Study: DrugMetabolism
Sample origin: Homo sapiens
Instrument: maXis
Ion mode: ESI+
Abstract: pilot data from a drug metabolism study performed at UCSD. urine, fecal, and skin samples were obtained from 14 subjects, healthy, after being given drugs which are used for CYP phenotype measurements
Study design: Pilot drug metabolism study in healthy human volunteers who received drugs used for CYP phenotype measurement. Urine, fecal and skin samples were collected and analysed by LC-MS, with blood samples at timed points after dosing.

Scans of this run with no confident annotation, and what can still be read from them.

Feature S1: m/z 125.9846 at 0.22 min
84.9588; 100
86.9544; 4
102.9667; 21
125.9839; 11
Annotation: Reads as calcium adduct ion (CaC3H4NO2+). A better scan would help confirm this. (p = 0.85)

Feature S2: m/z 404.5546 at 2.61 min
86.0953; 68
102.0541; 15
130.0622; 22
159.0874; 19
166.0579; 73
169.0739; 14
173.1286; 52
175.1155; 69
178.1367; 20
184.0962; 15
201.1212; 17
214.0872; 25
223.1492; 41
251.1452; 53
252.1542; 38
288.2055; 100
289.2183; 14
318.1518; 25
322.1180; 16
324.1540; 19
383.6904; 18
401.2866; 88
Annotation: By mass alone: 102.0541 C4H8NO2+, 86.0953 C5H12N+.

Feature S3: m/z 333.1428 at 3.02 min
136.0734; 17 <C8H10NO+>
171.1216; 16
174.0879; 26
188.0695; 26 <C11H10NO2+>
190.0847; 34 <C11H12NO2+>
198.0774; 45
212.1007; 27
232.1190; 16
232.9292; 14
233.1279; 42 <C13H17N2O2+>
241.0928; 35
255.1074; 46
269.1269; 21 <C16H17N2O2+ loss of CH2O2 + H2O>
283.1076; 100 <C16H15N2O3+ loss of CH6O2>
284.1094; 13
290.1286; 13
291.1270; 18
301.1202; 52
302.1179; 23
315.1336; 59 <C17H19N2O4+ loss of H2O>
331.2069; 18
333.1450; 100 <C17H21N2O5+ precursor>
Annotation: Best ion formula, uncertain: C17H21N2O5+. The call may need more than this one scan. (p = 0.55)

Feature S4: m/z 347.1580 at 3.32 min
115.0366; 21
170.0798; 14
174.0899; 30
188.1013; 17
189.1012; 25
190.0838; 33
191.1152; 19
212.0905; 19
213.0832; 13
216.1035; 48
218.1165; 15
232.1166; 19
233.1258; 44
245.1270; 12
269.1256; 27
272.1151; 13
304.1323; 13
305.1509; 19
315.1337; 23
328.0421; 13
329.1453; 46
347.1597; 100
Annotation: Losses from the precursor: H2O to 329.1453, C5H7NO3 to 218.1165.

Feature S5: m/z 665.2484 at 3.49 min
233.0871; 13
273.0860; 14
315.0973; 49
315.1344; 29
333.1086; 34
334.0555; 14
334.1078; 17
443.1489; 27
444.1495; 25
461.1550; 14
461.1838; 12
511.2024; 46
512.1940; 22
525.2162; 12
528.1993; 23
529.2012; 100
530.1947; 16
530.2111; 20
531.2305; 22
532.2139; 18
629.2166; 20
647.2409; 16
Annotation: Tentative formulas, best first: C38H37N2O9+ (96% of fragment height).

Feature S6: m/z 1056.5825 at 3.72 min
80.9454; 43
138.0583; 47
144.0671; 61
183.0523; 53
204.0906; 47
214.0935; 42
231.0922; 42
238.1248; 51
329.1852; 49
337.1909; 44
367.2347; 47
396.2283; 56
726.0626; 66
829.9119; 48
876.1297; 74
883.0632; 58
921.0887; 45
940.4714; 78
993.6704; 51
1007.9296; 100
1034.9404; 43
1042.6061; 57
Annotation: Best ion formula, uncertain: C53H86NO20+. This ion alone may not settle the call.

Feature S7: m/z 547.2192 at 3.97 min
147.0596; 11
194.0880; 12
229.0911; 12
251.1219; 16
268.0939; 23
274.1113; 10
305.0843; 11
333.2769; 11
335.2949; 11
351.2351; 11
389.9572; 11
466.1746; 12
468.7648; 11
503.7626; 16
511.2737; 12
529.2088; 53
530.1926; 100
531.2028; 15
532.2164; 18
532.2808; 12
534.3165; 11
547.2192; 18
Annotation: Losses from the precursor: NH3 to 530.1926, H2O to 529.2088.

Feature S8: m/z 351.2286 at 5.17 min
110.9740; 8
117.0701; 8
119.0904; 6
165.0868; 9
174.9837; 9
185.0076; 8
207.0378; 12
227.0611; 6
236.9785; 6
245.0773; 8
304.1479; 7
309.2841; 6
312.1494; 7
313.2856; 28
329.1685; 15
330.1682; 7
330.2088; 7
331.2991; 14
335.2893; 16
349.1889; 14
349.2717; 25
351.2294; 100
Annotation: Ion formula C22H32NaO2+; adduct and structure open. This ion alone may not settle the call. Much of the strong signal is not assigned to this ion.

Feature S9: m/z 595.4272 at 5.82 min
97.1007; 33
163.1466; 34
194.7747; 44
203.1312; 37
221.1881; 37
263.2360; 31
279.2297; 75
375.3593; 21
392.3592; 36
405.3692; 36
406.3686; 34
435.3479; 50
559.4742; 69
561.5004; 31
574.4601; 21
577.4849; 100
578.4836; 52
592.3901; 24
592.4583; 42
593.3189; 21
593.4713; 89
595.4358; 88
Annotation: By mass alone: 97.1007 C7H13+.
